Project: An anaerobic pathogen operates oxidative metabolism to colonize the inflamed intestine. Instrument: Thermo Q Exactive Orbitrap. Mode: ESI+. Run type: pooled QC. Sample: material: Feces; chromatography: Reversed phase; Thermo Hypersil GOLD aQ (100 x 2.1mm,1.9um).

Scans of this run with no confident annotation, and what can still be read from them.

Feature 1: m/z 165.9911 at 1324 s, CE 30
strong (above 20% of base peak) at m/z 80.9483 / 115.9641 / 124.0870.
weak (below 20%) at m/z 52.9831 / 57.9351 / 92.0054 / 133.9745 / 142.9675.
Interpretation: Likely inorganic or metal-containing ion.

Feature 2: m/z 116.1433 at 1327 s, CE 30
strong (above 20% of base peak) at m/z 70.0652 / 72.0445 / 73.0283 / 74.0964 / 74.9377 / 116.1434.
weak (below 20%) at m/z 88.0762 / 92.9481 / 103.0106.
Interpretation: Ion formula probably C7H18N+. The spectrum may be mixed.

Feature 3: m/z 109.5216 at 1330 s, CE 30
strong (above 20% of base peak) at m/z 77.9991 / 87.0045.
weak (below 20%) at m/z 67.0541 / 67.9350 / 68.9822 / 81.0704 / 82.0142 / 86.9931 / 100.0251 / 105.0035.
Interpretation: Formula: undetermined. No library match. The spectrum may be mixed.

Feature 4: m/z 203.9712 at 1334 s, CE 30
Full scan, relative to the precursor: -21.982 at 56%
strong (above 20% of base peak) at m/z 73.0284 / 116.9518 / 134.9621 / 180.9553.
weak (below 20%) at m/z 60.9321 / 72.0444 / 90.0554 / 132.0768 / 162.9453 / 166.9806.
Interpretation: Likely inorganic or metal-containing ion.

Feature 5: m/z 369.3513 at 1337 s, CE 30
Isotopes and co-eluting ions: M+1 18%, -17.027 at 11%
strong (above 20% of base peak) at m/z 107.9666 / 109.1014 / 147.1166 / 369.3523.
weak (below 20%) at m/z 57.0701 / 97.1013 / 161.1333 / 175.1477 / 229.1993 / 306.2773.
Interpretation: Composition C27H45+; not identified further. A better scan would help confirm this.
Peaks:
  369.3523 C27H45+ precursor
  175.1477 C13H19+
  161.1333 C12H17+
  147.1166 C11H15+
  109.1014 C8H13+
  97.1013 C7H13+
  57.0701 C4H9+

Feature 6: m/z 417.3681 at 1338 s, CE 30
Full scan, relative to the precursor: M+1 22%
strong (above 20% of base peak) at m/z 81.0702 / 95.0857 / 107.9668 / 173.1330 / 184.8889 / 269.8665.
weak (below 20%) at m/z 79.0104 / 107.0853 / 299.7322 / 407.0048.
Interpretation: Fragments with one fitting formula: 173.1330 C13H17+, 107.0853 C8H11+, 95.0857 C7H11+, 81.0702 C6H9+. Formula: undetermined. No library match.

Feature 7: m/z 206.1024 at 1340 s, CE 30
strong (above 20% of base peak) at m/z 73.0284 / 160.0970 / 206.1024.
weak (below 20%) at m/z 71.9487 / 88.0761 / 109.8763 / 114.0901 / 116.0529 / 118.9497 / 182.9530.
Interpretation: Likely formula C8H15NO5 ([M+H]+, ion C8H16NO5+). Likely class: Carboxylic acids and derivatives.
Structure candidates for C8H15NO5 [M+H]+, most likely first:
  O=COCCN(CCO)CCOC=O (in silico) (12%)
  not listed (88%)
Peaks:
  206.1024 C8H16NO5+ precursor
  160.0970 C7H14NO3+
  88.0761 C4H10NO+
  73.0284 C3H5O2+

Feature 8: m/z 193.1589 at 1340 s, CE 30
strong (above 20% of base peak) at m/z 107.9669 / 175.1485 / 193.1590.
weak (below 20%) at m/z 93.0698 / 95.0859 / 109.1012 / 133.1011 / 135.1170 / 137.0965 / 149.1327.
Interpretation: Likely formula C13H20O ([M+H]+, ion C13H21O+). Some main peaks are unassigned, so the spectrum may be mixed. The spectrum may be mixed.

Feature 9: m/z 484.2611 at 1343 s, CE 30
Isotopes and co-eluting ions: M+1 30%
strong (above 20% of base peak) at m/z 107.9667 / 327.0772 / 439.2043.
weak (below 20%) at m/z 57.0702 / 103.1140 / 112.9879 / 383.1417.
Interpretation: Precursor loses C2H7N to 439.2043. Ranked ion formulas (unconfirmed): C28H39NO4P+, score 0.72. Top candidate: [M+H]+ of C28H38NO4P. Under C28H39NO4P+: main product ions: 439.2043 C26H32O4P+, 383.1417 C22H24O4P+, 327.0772 C18H16O4P+, 57.0702 C4H9+. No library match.

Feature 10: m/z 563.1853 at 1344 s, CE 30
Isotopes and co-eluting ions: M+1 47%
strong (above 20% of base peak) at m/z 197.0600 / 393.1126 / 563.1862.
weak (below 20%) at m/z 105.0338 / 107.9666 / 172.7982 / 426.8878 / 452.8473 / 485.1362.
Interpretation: Likely formula C38H26O5 ([M+H]+, ion C38H27O5+).
Structure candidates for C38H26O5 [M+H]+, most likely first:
  O=C(c1ccc(Oc2ccccc2)cc1)c1ccc(Oc2ccc(C(=O)c3ccc(Oc4ccccc4)cc3)cc2)cc1 (43%)
  O=C(c1ccc(Oc2ccc(C(=O)c3cccc(Oc4ccccc4)c3)cc2)cc1)c1cccc(Oc2ccccc2)c1 (11%)
  9-[4-[4-(9-hydroxyxanthen-9-yl)phenoxy]phenyl]xanthen-9-ol, OC1(c2ccc(Oc3ccc(C4(O)c5ccccc5Oc5ccccc54)cc3)cc2)c2ccccc2Oc2ccccc21 (6%)
  O=C(c1ccccc1)c1ccc(Oc2ccc(Oc3ccc(Oc4ccc(C(=O)c5ccccc5)cc4)cc3)cc2)cc1 (4%)
  not listed (36%)
Peaks:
  563.1862 C38H27O5+ precursor
  393.1126 C26H17O4+
  197.0600 C13H9O2+
  105.0338 C7H5O+

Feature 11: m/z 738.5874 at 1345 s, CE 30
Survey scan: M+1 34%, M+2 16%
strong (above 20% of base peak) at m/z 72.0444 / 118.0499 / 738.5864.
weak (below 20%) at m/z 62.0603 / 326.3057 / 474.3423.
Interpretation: Ranked ion formulas (unconfirmed): C43H80NO8+, score 0.87. Top candidate: [M+H]+ of C43H79NO8. Under C43H80NO8+: fragments: 474.3423 C25H48NO7+, 326.3057 C20H40NO2+, 118.0499 C4H8NO3+, 72.0444 C3H6NO+, 62.0603 C2H8NO+. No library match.

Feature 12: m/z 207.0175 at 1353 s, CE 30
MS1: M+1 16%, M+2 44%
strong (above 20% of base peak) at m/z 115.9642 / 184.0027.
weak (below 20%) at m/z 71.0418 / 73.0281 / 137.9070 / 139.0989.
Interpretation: Likely inorganic or metal-containing ion. A better scan would help confirm this.

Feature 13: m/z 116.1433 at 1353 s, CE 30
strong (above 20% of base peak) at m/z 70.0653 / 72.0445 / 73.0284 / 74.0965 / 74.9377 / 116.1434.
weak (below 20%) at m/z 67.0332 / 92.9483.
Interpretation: Ion formula probably C7H18N+. The spectrum may be mixed.

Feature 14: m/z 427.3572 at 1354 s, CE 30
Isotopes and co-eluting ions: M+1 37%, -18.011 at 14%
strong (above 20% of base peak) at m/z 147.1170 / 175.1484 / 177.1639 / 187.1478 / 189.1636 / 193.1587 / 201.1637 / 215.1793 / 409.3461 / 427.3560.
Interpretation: Likely formula C29H46O2 ([M+H]+, ion C29H47O2+). A better scan would help confirm this.
Peaks:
  427.3560 C29H47O2+ precursor
  409.3461 C29H45O+
  215.1793 C16H23+
  201.1637 C15H21+
  193.1587 C13H21O+
  189.1636 C14H21+
  187.1478 C14H19+
  177.1639 C13H21+
  175.1484 C13H19+
  147.1170 C11H15+

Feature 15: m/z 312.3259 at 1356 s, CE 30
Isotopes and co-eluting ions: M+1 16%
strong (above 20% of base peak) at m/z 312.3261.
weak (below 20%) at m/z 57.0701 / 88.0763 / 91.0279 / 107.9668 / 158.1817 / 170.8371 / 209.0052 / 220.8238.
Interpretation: Ion formula probably C20H42NO+.

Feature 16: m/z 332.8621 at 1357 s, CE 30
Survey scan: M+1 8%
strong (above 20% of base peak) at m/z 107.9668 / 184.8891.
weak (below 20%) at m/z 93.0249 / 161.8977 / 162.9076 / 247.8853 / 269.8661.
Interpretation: Likely inorganic or metal-containing ion.

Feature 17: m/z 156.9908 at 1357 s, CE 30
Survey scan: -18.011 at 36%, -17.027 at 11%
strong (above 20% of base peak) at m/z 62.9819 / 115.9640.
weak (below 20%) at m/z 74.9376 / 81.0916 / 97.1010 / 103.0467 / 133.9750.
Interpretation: Likely inorganic or metal-containing ion.

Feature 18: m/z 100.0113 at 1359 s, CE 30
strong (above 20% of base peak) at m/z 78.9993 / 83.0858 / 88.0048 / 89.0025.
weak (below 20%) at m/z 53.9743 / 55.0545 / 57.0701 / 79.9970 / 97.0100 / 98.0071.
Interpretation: Formula: undetermined. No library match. The spectrum may be mixed.

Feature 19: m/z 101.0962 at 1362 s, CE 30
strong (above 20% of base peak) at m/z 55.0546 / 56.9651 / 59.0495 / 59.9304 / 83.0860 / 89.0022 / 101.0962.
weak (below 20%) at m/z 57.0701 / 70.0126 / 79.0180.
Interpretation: Likely formula C6H12O ([M+H]+, ion C6H13O+). The spectrum may be mixed.
Structure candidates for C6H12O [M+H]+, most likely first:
  Methyl isobutyl ketone, CC(=O)CC(C)C (34%)
  3-Hexen-1-ol, CCC=CCCO (3%)
  Ethyl isopropyl ketone, CCC(=O)C(C)C (3%)
  not listed (60%)
Peaks:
  101.0962 C6H13O+ precursor
  83.0860 C6H11+
  59.0495 C3H7O+
  57.0701 C4H9+
  55.0546 C4H7+

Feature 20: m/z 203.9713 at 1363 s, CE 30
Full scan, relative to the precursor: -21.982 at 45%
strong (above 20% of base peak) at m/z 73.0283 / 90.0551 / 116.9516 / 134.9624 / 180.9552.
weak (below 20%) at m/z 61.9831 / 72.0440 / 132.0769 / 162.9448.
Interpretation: Likely inorganic or metal-containing ion.

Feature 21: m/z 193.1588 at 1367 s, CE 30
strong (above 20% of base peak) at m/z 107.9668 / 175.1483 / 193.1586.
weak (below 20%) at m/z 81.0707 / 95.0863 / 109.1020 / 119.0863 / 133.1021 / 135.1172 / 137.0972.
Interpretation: Likely formula C13H20O ([M+H]+, ion C13H21O+). The spectrum may be mixed.
Structure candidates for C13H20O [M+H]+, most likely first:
  Ionone, CC(=O)C=CC1C(C)=CCCC1(C)C (13%)
  pseudoionone, CC(=O)C=CC=C(C)CCC=C(C)C (11%)
  not listed (76%)
Peaks:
  193.1586 C13H21O+ precursor
  175.1483 C13H19+
  137.0972 C9H13O+
  135.1172 C10H15+
  133.1021 C10H13+
  119.0863 C9H11+
  109.1020 C8H13+
  95.0863 C7H11+
  81.0707 C6H9+

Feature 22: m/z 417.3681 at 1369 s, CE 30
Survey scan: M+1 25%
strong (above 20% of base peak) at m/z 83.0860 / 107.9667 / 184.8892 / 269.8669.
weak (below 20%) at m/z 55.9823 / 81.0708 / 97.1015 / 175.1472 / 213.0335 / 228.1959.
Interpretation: Fragments with one fitting formula: 97.1015 C7H13+, 83.0860 C6H11+. Formula: undetermined. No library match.

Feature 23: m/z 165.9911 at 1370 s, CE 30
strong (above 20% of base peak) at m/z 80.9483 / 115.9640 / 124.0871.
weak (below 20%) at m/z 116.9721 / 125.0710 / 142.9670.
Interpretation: Formula: undetermined. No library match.

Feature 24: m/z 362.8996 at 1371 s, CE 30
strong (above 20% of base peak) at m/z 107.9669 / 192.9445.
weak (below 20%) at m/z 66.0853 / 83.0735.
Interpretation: Likely inorganic or metal-containing ion.

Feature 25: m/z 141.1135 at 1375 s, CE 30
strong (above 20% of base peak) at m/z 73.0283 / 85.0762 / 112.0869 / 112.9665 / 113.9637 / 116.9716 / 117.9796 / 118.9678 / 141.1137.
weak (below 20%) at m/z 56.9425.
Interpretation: Composition C6H13N4+; not identified further. Some main peaks are unassigned, so the spectrum may be mixed. The spectrum may be mixed.

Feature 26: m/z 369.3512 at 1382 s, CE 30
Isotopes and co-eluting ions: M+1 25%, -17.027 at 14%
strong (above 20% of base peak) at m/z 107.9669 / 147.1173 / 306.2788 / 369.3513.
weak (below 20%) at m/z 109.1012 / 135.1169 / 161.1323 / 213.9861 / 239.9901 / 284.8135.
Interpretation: Ion formula probably C27H45+.

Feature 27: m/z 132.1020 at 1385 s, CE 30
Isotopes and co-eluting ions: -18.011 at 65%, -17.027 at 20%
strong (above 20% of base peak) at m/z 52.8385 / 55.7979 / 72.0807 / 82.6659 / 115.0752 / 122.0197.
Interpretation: Composition C6H14NO2+; not identified further. Some main peaks are unassigned, so the spectrum may be mixed.

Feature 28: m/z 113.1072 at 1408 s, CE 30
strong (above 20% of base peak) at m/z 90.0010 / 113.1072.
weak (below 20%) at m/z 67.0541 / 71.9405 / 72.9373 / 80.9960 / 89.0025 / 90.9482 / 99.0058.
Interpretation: Ion formula probably C6H13N2+. The spectrum may be mixed.

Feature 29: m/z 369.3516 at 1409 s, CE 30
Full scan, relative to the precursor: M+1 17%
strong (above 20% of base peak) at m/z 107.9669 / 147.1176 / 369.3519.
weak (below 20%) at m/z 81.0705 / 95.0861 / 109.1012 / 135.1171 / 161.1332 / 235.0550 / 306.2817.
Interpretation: [M+H-H2O]+ of C27H46O; a weak lead is Cholesterol, CC(C)CCCC(C)C1CCC2C3CC=C4CC(O)CCC4(C)C3CCC12C or something close to it.
Structure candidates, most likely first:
  5-beta-cholestan-3-beta,6-beta-diol, CC(C)CCCC(C)C1CCC2C3CC(O)C4CC(O)CCC4(C)C3CCC12C as [M+H-2H2O]+ (7%)
  Cholesterol, CC(C)CCCC(C)C1CCC2C3CC=C4CC(O)CCC4(C)C3CCC12C as [M+H-H2O]+ (5%)
  5beta-cholestane-3alpha,7alpha-diol, CC(C)CCCC(C)C1CCC2C3C(O)CC4CC(O)CCC4(C)C3CCC12C as [M+H-2H2O]+ (5%)
  CCCCCCC(C)C1CCC2C3CC=C4CC(O)CCC4(C)C3CCC12C as [M+H-H2O]+ (4%)
  not listed (79%)
Peaks:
  369.3519 C27H45+ precursor
  161.1332 C12H17+
  147.1176 C11H15+
  135.1171 C10H15+
  109.1012 C8H13+
  95.0861 C7H11+
  81.0705 C6H9+

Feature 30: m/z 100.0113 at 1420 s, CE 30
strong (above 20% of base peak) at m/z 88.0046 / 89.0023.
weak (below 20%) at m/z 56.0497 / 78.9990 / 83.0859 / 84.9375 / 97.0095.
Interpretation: Formula: undetermined. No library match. The spectrum may be mixed.

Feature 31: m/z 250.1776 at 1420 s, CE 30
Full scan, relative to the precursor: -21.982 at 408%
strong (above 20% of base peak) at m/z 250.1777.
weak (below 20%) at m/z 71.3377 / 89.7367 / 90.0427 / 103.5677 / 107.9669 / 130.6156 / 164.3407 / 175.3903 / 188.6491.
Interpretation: Composition C13H25NNaO2+; not identified further. Another ion of the same compound would help confirm this.

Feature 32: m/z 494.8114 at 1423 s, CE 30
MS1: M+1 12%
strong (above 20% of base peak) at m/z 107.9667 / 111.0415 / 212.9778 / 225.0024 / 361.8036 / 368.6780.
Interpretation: Likely inorganic or metal-containing ion.

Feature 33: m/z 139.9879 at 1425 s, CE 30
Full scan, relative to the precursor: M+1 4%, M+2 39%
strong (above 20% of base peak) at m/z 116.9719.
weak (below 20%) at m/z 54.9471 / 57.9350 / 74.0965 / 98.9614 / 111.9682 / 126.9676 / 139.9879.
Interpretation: Likely inorganic or metal-containing ion. A better scan would help confirm this.

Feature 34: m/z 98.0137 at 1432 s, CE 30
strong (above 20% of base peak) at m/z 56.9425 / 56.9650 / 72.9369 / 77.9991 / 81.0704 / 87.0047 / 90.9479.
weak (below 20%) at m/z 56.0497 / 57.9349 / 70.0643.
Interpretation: Formula: undetermined. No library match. The spectrum may be mixed.
